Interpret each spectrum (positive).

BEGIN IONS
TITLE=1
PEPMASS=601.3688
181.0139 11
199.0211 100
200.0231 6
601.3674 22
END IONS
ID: C33H54NaO8+; most likely C33H54O8 as [M+Na]+. No structure assigned. Elutes at 472 s.
Assigned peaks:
  601.3674 C33H54NaO8+ precursor
  199.0211 C6H8NaO6+
  181.0139 C8H5O5+
Ranked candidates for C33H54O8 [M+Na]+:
  CC(C)CC(=O)CC(C)C1CCC2C3CCC4CC(OC5OC(C(=O)O)C(O)C(O)C5O)CCC4(C)C3CCC12C: 0.12
  something else: 0.88

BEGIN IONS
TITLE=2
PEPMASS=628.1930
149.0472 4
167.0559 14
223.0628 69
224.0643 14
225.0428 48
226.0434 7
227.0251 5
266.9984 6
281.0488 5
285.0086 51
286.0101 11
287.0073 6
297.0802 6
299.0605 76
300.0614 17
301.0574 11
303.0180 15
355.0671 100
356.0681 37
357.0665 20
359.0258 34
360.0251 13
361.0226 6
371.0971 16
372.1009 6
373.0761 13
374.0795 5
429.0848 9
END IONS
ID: Likely siloxane background ion. Elutes at 491 s.

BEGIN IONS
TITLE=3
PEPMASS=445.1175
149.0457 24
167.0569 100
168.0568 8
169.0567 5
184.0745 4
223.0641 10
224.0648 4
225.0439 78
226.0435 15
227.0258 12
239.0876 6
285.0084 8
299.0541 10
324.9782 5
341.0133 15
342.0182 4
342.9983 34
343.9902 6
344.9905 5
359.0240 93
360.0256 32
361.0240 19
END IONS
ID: Likely siloxane background ion. Elutes at 492 s.

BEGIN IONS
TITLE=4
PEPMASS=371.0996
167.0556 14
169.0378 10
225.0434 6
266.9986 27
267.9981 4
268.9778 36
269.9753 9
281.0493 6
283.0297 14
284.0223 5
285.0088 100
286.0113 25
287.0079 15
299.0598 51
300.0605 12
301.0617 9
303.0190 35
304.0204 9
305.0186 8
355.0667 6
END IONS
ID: Likely siloxane background ion. Elutes at 492 s.

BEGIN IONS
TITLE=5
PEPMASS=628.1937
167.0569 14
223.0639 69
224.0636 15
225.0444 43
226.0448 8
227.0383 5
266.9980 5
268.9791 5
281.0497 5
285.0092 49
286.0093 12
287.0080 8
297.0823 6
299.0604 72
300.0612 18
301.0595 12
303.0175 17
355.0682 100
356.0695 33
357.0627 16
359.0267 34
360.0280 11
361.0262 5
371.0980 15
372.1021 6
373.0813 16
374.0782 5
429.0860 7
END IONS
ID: Likely siloxane background ion. Elutes at 492 s.

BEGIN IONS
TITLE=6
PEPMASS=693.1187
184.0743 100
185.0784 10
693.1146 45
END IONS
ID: Likely inorganic or metal-containing ion. This scan alone may not settle the call. Elutes at 499 s.

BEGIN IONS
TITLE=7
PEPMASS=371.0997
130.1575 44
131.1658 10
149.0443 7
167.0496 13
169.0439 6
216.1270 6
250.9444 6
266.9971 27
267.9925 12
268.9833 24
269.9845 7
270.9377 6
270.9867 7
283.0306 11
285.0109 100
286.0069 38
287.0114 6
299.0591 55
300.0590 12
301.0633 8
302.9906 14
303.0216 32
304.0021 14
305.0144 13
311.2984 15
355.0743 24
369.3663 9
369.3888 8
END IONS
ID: Likely siloxane background ion. Elutes at 500 s.

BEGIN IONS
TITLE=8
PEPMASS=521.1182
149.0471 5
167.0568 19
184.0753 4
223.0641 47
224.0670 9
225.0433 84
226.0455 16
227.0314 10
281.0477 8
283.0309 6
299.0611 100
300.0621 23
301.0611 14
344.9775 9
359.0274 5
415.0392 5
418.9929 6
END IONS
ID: Likely siloxane background ion. Elutes at 501 s.

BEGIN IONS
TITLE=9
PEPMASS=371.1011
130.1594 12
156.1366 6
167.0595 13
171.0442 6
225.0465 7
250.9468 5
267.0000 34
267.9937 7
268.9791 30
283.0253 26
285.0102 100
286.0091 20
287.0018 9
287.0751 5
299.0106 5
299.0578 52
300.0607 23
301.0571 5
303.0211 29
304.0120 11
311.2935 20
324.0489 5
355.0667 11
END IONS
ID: Likely siloxane background ion. Elutes at 501 s.

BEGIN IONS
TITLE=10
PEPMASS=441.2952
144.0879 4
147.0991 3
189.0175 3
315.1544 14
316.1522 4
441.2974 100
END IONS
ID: Ion formula probably C26H42NaO4+. Elutes at 508 s.

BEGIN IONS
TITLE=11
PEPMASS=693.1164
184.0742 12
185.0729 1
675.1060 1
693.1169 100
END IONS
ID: Likely inorganic or metal-containing ion. This scan alone may not settle the call. Elutes at 512 s.

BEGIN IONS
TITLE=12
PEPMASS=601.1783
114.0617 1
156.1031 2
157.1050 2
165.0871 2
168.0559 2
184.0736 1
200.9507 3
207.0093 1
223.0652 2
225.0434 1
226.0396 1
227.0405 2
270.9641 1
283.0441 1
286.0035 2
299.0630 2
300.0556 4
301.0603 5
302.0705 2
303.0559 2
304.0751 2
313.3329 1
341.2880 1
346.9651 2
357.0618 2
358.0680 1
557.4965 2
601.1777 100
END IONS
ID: By mass alone: 168.0559 C10H6N3+, 156.1031 C8H14NO2+. Elutes at 523 s.

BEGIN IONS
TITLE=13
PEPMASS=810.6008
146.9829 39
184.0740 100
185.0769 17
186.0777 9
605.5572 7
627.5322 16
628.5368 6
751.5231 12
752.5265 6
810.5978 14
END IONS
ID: Probably PC 38:4, C46H84NO8P, as [M+H]+. This scan alone may not settle the call. Elutes at 524 s.
Assigned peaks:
  810.5978 C46H85NO8P+ precursor
  184.0740 C5H15NO4P+

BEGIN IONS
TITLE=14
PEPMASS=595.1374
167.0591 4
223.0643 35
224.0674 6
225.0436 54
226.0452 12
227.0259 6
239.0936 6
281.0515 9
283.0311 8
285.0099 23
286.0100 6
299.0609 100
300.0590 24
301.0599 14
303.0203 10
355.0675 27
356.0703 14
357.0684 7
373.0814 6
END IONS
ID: Likely siloxane background ion. Elutes at 527 s.

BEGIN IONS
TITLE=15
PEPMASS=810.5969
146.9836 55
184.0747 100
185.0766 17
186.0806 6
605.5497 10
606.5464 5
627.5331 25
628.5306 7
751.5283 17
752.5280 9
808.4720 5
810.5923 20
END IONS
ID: Probably PC 38:4, C46H84NO8P, as [M+H]+. This scan alone may not settle the call. Elutes at 528 s.
Assigned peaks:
  752.5280 C42H75NO8P+
  751.5283 C43H76O8P+
  628.5306 C40H70NO4+
  606.5464 C38H72NO4+
  605.5497 C39H73O4+
  184.0747 C5H15NO4P+

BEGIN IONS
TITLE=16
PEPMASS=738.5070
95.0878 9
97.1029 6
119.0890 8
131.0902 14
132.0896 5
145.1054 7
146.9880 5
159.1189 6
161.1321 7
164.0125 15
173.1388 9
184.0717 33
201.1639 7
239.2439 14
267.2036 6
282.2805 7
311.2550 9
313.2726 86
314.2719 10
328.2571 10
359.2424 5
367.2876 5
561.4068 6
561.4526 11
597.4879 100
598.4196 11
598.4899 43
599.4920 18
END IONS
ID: Ion formula probably C41H73NO8P+. This scan alone may not settle the call. Elutes at 530 s.

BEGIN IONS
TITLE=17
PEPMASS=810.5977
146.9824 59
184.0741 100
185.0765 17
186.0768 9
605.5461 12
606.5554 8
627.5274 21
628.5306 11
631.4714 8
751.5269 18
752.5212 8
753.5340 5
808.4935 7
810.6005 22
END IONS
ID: Probably PC 38:4, C46H84NO8P, as [M+H]+. This scan alone may not settle the call. Elutes at 530 s.
Assigned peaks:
  752.5212 C42H75NO8P+
  751.5269 C43H76O8P+
  631.4714 C35H68O7P+
  628.5306 C40H70NO4+
  184.0741 C5H15NO4P+

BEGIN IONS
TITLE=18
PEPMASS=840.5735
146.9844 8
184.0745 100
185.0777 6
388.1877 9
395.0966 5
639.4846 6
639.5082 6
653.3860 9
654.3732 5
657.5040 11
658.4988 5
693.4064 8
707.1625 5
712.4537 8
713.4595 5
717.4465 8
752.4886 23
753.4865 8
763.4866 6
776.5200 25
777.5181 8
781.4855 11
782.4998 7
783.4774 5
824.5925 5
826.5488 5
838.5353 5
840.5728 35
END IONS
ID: C46H83NO10P+; most likely C46H82NO10P as [M+H]+. No structure assigned. Class: Glycerophospholipids. Elutes at 531 s.
Assigned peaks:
  840.5728 C46H83NO10P+ precursor
  782.4998 C42H73NO10P+
  752.4886 C41H71NO9P+
  712.4537 C38H67NO9P+
  658.4988 C40H69NO4P+
  657.5040 C41H70O4P+
  653.3860 C35H58O9P+
  184.0745 C5H15NO4P+
  146.9844 C4H4O4P+

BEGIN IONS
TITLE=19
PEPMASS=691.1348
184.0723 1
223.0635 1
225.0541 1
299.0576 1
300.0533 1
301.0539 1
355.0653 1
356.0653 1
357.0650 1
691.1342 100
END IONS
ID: Likely inorganic or metal-containing ion. This scan alone may not settle the call. Elutes at 549 s.

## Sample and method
Source given for the study: animalia
Instrument: maXis
Preparation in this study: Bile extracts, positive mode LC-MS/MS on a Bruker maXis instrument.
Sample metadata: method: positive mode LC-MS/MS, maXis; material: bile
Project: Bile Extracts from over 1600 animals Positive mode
Tags: Bile Acids, Animals, Bile Salts
